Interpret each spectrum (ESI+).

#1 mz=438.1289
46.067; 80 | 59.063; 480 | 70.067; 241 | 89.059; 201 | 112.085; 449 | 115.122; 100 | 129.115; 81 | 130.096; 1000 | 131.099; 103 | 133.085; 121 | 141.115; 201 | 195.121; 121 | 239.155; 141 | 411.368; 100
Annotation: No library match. Formula: undetermined. Fragments with one fitting formula: 115.122 C6H15N2+, 89.059 C4H9O2+, 70.067 C4H8N+. Commonly read as 89.059 (polyethylene glycol unit), 70.067 (proline immonium), though other structures fit.

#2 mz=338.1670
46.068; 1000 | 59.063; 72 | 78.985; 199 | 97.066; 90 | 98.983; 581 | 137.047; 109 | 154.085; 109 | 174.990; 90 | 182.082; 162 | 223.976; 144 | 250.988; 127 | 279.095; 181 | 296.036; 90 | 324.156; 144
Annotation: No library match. Formula: undetermined. Neutral losses: C3H9N to 279.095.

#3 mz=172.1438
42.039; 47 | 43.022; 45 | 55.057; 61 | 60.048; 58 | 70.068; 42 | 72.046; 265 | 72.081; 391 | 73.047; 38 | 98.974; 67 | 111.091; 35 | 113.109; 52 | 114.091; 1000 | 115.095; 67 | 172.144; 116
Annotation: Best ion formula, uncertain: C8H18N3O+. Confidence 0.53.
Annotated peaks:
172.144 precursor
114.091 C6H12NO+ loss of C2H6N2
113.109 C6H13N2+ loss of C2H5NO
72.081 C4H10N+ loss of C4H8N2O
72.046 C3H6NO+ loss of C5H12N2
